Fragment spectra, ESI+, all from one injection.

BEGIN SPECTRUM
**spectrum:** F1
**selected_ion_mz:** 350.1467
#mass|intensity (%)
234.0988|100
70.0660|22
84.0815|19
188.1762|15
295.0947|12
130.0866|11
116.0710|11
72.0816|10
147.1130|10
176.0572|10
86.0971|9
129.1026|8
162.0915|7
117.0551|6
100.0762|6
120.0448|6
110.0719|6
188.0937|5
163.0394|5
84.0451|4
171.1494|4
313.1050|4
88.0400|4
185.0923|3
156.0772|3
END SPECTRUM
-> Fragments with one fitting formula: 147.1130 C6H15N2O2+, 117.0551 C5H9O3+, 116.0710 C5H10NO2+, 86.0971 C5H12N+, 84.0815 C5H10N+, 72.0816 C4H10N+, 70.0660 C4H8N+. Candidate ion formulas, none certain: C15H20N5O5+ 0.41. Retention time: 7.9 min.

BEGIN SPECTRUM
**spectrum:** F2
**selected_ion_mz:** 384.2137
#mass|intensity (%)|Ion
384.2133|100|C18H30N3O6+ precursor
338.2082|21|C17H28N3O4+ (loss of CH2O2)
70.0660|10|C4H8N+
84.0815|9|C5H10N+
110.0718|7|C5H8N3+
156.0770|7|C6H10N3O2+
116.0711|7|C5H10NO2+
86.0971|5|C5H12N+
72.0816|5|C4H10N+
130.0866|3|C6H12NO2+
84.0452|2|C4H6NO+
366.2069|2|
340.2249|2|C17H30N3O4+ (loss of CO2)
114.0667|2|C4H8N3O+
129.1028|2|C6H13N2O+
112.0874|2|C5H10N3+
147.1131|2|C6H15N2O2+
213.1236|2|C10H17N2O3+
136.0757|2|C8H10NO+
320.1970|1|C17H26N3O3+ (loss of CH2O2 + H2O)
95.0609|1|C5H7N2+
293.1874|1|C16H25N2O3+ (loss of C2H5NO3)
88.0400|1|C3H6NO2+
130.0500|1|C5H8NO3+
74.0608|1|C3H8NO+
102.0557|1|C4H8NO2+
128.0714|1|C6H10NO2+
120.0810|1|C8H10N+
85.0290|1|C4H5O2+
190.0614|1|C9H8N3O2+
175.1191|1|
112.0511|1|C4H6N3O+
60.0453|1|C2H6NO+
104.1077|1|C5H14NO+
86.0609|1|C4H8NO+
120.0661|1|
END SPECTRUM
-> C18H30N3O6+; most likely C18H29N3O6 as [M+H]+. No structure assigned. Confidence 0.73. Retention time: 7.9 min.
Possible structures for C18H29N3O6 [M+H]+ (probability): CCCNC(=O)C1OC1C(=O)NC(C(=O)N1CCCC1C(=O)O)C(C)CC: 0.19; other: 0.81

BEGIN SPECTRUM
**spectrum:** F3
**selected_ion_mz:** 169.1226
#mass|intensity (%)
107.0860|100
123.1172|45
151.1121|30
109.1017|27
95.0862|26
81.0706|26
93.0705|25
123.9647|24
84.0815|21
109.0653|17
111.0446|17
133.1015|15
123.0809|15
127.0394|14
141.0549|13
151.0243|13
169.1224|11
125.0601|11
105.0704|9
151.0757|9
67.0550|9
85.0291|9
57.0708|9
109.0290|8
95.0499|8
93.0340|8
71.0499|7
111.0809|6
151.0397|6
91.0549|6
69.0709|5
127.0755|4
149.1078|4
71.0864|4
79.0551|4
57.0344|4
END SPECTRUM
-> Precursor loses H2O to 151.1121, 2 H2O to 133.1015, CH2O2 to 123.1172, C2H4O2 to 109.1017. Fragments with one fitting formula: 123.1172 C9H15+, 109.1017 C8H13+, 107.0860 C8H11+, 95.0862 C7H11+, 95.0499 C6H7O+, 93.0705 C7H9+, 85.0291 C4H5O2+, 81.0706 C6H9+, 71.0499 C4H7O+, 69.0709 C5H9+, 67.0550 C5H7+, 57.0708 C4H9+. Retention time: 7.9 min.

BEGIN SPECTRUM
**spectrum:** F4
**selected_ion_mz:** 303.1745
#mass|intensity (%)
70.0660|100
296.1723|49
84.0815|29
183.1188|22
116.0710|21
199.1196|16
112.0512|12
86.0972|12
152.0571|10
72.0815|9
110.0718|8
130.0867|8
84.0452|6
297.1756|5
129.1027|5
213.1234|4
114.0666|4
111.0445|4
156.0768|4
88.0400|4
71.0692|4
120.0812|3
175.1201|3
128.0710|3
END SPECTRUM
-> Fragments with one fitting formula: 116.0710 C5H10NO2+, 86.0972 C5H12N+, 84.0815 C5H10N+, 84.0452 C4H6NO+, 72.0815 C4H10N+, 70.0660 C4H8N+. Retention time: 7.9 min.

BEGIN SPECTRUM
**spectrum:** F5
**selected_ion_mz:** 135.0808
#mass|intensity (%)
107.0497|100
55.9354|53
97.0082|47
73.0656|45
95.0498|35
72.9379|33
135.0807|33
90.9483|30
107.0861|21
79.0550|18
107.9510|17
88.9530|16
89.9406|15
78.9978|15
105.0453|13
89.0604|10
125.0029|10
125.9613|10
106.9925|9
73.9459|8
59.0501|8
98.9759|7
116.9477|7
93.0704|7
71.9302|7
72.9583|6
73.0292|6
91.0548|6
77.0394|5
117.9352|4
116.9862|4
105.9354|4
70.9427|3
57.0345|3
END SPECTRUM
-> The ion is C9H11O+. Retention time: 7.9 min.

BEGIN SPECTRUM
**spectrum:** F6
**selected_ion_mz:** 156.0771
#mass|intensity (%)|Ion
110.0719|100|C5H8N3+ (loss of CH2O2)
156.0771|25|C6H10N3O2+ precursor
97.0655|12|
81.0707|11|
95.0862|11|
69.0708|10|C5H9+ (loss of CHN3O2)
93.0705|9|
111.0812|9|
67.0551|8|C5H7+ (loss of CH3N3O2)
132.9585|7|
139.0757|7|
83.0612|6|C4H7N2+ (loss of C2H3NO2)
95.0610|6|C5H7N2+ (loss of CH3NO2)
109.1019|6|
112.0401|5|C5H6NO2+ (loss of CH4N2)
68.0504|5|C4H6N+ (loss of C2H4N2O2)
110.1044|5|
97.1020|5|
150.9690|5|
111.0445|4|
139.1121|4|
55.0553|4|C4H7+
83.0864|4|
126.9558|3|
82.0741|3|
95.0498|3|
99.0447|3|
139.0505|3|
71.0500|3|
END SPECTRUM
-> [M+H]+ of C6H9N3O2; a weak lead is histidine, NC(Cc1c[nH]cn1)C(=O)O or something close to it. Confidence 0.62. Retention time: 7.9 min.
Possible structures for C6H9N3O2 [M+H]+ (probability): histidine, NC(Cc1c[nH]cn1)C(=O)O: 0.23; other: 0.77

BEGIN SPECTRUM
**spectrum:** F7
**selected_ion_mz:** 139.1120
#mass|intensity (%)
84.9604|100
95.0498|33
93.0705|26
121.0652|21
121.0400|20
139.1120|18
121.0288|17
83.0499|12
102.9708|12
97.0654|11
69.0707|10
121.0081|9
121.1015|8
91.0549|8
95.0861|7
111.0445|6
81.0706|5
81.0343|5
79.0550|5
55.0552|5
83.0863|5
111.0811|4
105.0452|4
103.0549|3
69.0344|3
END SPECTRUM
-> The ion is C9H15O+. Some main peaks are unassigned, so the spectrum may be mixed. Retention time: 7.9 min.

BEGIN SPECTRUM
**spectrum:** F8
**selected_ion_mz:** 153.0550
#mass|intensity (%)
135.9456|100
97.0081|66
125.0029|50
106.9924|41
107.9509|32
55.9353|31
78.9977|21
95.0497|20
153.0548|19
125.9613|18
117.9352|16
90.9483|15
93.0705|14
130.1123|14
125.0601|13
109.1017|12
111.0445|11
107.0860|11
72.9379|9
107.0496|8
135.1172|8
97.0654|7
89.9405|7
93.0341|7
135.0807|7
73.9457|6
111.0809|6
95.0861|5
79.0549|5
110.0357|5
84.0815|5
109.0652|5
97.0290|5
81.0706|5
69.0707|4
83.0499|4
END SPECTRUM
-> The ion is C8H9O3+. This ion alone may not settle the call. Some main peaks are unassigned, so the spectrum may be mixed. Retention time: 7.9 min.

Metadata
Source: Mus musculus
MS platform: Q-Exactive
Study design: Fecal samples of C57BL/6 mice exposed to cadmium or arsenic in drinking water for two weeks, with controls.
This injection: medium: drinking water; time: 2 weeks exposure; method: nanoLC Q-Exactive positive DDA; strain: C57BL/6; material: feces
Study: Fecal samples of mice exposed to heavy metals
Tags: C57BL/6, heavy metal exposure, gut microbiome, gut metabolites
